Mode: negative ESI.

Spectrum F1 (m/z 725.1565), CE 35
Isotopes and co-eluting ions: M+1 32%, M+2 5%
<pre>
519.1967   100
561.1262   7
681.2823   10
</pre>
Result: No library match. Candidate ion formulas, none certain: C23H39N2O20P2- 0.19. Elutes at 39.1 min.

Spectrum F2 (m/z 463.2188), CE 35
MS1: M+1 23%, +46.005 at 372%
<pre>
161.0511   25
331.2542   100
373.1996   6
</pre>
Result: Ion formula probably C21H35O11-. Another ion of the same compound would help confirm this. Some main peaks are unassigned, so the spectrum may be mixed. Elutes at 39.2 min.

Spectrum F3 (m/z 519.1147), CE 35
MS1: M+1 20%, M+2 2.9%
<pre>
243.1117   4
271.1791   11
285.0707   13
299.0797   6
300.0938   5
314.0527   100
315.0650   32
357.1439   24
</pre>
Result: Ion formula probably C24H23O13-. Possibly formed in the source. Some main peaks are unassigned, so the spectrum may be mixed. Elutes at 38.8 min.

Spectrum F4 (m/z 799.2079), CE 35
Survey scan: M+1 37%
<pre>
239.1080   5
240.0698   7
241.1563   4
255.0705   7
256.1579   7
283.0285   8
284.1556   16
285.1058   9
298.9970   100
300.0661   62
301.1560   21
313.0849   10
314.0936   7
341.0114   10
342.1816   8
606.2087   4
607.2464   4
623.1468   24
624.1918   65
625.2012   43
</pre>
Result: Ion formula probably C38H39O19-. This scan alone may not settle the call. Elutes at 39.2 min.

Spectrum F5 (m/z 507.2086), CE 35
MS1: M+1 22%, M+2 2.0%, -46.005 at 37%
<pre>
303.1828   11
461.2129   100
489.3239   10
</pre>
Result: Ion formula probably C22H35O13-. This scan alone may not settle the call. Some main peaks are unassigned, so the spectrum may be mixed. Elutes at 39.2 min.

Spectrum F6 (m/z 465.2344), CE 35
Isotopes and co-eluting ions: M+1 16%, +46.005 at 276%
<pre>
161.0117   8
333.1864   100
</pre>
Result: Ion formula probably C21H37O11-. Another ion of the same compound would help confirm this. Some main peaks are unassigned, so the spectrum may be mixed. Elutes at 39.1 min.

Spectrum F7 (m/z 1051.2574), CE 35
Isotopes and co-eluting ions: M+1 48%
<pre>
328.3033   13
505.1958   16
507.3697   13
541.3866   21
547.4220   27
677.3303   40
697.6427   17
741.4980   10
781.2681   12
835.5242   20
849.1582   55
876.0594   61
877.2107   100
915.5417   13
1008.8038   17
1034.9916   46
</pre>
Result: Ion formula probably C46H51O28-. This scan alone may not settle the call. Some main peaks are unassigned, so the spectrum may be mixed. Elutes at 38.8 min.

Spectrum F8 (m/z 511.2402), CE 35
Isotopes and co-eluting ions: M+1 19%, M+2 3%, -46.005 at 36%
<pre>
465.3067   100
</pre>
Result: Ion formula probably C22H39O13-. This scan alone may not settle the call. Some main peaks are unassigned, so the spectrum may be mixed. Elutes at 39.0 min.

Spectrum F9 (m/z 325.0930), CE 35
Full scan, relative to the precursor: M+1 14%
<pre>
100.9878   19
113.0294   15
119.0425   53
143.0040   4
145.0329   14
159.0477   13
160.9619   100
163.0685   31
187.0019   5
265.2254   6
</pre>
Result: Ion formula probably C15H17O8-. This scan alone may not settle the call. Some main peaks are unassigned, so the spectrum may be mixed. Elutes at 39.1 min.

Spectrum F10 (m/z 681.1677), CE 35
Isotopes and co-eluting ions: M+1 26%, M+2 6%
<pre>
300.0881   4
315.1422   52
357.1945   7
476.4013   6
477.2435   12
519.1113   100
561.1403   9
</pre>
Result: Ion formula probably C30H33O18-. This scan alone may not settle the call. Elutes at 38.8 min.

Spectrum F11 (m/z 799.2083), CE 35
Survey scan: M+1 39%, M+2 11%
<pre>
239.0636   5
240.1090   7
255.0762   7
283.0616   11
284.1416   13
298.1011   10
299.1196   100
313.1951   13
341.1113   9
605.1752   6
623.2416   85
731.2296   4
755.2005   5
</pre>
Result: Ion formula probably C38H39O19-. This scan alone may not settle the call. Some main peaks are unassigned, so the spectrum may be mixed. Elutes at 39.1 min.

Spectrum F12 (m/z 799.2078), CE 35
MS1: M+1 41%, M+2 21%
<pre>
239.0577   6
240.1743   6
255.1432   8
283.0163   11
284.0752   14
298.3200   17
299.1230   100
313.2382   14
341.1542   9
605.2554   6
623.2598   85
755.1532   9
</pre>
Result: Ion formula probably C38H39O19-. This scan alone may not settle the call. Some main peaks are unassigned, so the spectrum may be mixed. Elutes at 39.1 min.

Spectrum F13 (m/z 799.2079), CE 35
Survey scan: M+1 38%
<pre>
239.1213   5
240.1372   5
255.0608   6
283.1377   8
284.0981   13
298.1589   10
299.1144   100 "C14H19O7-"
300.2025   18
313.1711   12
341.0833   11 "C22H13O4-"
485.1868   4
605.2269   5
623.2280   66
624.2041   31
</pre>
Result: Tentatively isoscoparin 2''-[6-(E)-feruloylglucoside], COc1cc(C=CC(=O)OCC2OC(OC3C(c4c(O)cc5oc(-c6ccc(O)c(OC)c6)cc(=O)c5c4O)OC(CO)C(O)C3O)C(O)C(O)C2O)ccc1O or a related isomer (C38H40O19, [M-H]-). This scan alone may not settle the call. Elutes at 39.1 min.
Possible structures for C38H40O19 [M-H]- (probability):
  isoscoparin 2''-[6-(E)-feruloylglucoside], COc1cc(C=CC(=O)OCC2OC(OC3C(c4c(O)cc5oc(-c6ccc(O)c(OC)c6)cc(=O)c5c4O)OC(CO)C(O)C3O)C(O)C(O)C2O)ccc1O 9%
  COc1cc(C=CC(=O)OCC2OC(Oc3c(-c4ccc(O)c(OC)c4)oc4cc(O)cc(O)c4c3=O)C(OC3OC(C)C(O)C(O)C3O)C(O)C2O)ccc1O 8%
  CCC1OC(Oc2c(-c3ccc(O)c(O)c3)oc3cc(O)cc(O)c3c2=O)C(OC2OC(COC(=O)C=Cc3ccc(O)c(OC)c3)C(O)C(O)C2O)C(O)C1O 6%
  COc1cc(C=CC(=O)OCC2OC(OC3C(Oc4c(-c5ccc(O)c(O)c5)oc5cc(C)cc(O)c5c4=O)OC(CO)C(O)C3O)C(O)C(O)C2O)ccc1O 4%
  Isorhamnetin 3-(3'''-ferulylrobinobioside), COc1cc(C=CC(=O)OC2C(O)C(C)OC(OCC3OC(Oc4c(-c5ccc(O)c(OC)c5)oc5cc(O)cc(O)c5c4=O)C(O)C(O)C3O)C2O)ccc1O 3%
  other 70%

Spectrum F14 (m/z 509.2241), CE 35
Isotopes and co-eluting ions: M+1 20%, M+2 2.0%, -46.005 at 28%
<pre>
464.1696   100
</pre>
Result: Ion formula probably C22H37O13-. This scan alone may not settle the call. Some main peaks are unassigned, so the spectrum may be mixed. Elutes at 39.3 min.

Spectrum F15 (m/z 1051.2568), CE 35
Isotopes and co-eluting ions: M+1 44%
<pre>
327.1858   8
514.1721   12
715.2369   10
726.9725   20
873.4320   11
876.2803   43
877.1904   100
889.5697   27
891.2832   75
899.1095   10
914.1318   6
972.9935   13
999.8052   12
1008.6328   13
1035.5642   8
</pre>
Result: Ion formula probably C46H51O28-. This scan alone may not settle the call. Elutes at 38.8 min.

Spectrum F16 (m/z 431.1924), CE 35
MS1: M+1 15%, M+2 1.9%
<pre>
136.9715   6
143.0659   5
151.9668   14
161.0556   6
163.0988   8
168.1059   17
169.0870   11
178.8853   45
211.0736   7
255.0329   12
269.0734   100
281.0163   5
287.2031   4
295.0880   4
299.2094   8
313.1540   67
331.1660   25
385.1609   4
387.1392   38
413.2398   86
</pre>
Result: Ion formula probably C20H31O10-. This scan alone may not settle the call. Some main peaks are unassigned, so the spectrum may be mixed. Elutes at 39.1 min.

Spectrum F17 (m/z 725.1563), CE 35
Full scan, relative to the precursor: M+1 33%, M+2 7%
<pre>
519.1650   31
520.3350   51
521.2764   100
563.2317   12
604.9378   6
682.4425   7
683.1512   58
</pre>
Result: Ion formula probably C31H33O20-. Some main peaks are unassigned, so the spectrum may be mixed. Elutes at 38.8 min.

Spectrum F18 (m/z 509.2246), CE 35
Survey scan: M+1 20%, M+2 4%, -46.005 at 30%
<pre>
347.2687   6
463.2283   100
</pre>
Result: Ion formula probably C22H37O13-. This scan alone may not settle the call. Some main peaks are unassigned, so the spectrum may be mixed. Elutes at 39.1 min.

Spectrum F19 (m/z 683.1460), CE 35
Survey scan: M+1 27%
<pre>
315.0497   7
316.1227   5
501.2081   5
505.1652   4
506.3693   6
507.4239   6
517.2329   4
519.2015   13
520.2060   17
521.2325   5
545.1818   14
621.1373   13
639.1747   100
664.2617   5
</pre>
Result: Ion formula probably C29H31O19-. This scan alone may not settle the call. Some main peaks are unassigned, so the spectrum may be mixed. Elutes at 39.2 min.

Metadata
Listed for the study as a whole: Petroselinum crispum, blank sample
MS platform: LTQ-FT (Thermo Fisher Scientific)
Sample: organism: Petroselinum crispum; tissue: shoot; cultivar: Paramount
Title: LC-MS analysis of parsley
Accession: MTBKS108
